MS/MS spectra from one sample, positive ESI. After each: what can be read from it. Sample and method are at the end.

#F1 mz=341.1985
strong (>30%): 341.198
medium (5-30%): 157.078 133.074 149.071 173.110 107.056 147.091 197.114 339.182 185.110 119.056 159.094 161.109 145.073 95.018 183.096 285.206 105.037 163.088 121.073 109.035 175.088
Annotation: Unassigned. Eluted at 356 s.

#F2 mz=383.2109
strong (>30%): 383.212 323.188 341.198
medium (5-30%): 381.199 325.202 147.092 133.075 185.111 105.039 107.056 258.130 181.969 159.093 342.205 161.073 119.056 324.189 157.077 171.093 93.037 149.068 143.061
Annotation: Losses from the precursor: C2H4O2 to 323.188. Fragments with one fitting formula: 143.061 C9H7N2+. Eluted at 359 s.

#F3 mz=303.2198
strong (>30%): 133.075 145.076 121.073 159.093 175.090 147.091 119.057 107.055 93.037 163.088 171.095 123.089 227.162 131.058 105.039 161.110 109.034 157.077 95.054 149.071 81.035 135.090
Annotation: No confident match or formula. Eluted at 363 s.

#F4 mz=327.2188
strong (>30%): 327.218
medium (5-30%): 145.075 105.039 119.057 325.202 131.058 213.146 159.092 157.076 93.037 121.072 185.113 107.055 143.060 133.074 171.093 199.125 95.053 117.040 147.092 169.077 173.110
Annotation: Fragments with one fitting formula: 143.060 C9H7N2+. Eluted at 366 s.

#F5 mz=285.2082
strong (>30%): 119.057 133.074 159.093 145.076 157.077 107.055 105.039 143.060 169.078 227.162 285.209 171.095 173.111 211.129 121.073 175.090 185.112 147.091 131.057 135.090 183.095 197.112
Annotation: Fragments with one fitting formula: 143.060 C9H7N2+. Eluted at 369 s.

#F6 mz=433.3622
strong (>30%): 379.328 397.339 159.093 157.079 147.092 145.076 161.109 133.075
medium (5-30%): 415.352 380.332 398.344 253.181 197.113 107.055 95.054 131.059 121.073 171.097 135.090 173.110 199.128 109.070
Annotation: Losses from the precursor: H2O to 415.352. Eluted at 370 s.

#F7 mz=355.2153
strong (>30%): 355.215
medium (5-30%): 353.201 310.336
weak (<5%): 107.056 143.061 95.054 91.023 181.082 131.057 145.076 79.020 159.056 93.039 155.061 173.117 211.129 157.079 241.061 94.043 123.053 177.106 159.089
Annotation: Fragments with one fitting formula: 143.061 C9H7N2+. Eluted at 376 s.

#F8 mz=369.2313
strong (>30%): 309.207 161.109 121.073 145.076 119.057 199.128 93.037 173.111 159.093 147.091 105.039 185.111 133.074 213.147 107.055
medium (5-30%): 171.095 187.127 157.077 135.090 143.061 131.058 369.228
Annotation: Unassigned. Eluted at 377 s.

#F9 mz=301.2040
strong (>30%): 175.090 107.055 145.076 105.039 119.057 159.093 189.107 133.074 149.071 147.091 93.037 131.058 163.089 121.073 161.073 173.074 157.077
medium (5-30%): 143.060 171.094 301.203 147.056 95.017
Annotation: Unassigned. Eluted at 392 s.

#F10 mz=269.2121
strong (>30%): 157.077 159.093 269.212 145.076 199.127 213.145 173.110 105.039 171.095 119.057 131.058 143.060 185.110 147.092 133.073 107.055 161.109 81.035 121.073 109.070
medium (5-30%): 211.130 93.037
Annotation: Not annotated. Eluted at 393 s.

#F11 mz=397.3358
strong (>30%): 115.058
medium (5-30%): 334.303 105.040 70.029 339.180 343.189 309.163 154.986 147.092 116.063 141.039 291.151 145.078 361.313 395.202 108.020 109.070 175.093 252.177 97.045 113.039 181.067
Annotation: Losses from the precursor: 2 H2O to 361.313. Fragments with one fitting formula: 108.020 C4H2N3O+, 70.029 C3H4NO+. Eluted at 393 s.

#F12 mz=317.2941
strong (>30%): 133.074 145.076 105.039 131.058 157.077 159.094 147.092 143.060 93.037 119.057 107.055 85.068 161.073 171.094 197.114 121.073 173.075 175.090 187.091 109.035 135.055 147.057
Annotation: Unassigned. Eluted at 397 s.

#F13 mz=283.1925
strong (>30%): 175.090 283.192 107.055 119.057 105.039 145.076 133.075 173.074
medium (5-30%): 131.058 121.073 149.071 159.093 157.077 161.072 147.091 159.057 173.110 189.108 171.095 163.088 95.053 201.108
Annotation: No annotation. Eluted at 404 s.

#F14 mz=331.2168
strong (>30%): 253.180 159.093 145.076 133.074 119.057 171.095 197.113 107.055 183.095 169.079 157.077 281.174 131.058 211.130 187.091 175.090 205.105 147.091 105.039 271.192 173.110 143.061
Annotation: Fragments with one fitting formula: 143.061 C9H7N2+. Eluted at 410 s.

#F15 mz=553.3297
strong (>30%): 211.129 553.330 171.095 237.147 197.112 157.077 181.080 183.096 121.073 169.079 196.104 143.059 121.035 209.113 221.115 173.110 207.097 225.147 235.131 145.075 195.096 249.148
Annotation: Unknown. Eluted at 412 s.

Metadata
Source: Lobophytum sp.
Instrument: maXis
Run details: material: soft coral extract
Study: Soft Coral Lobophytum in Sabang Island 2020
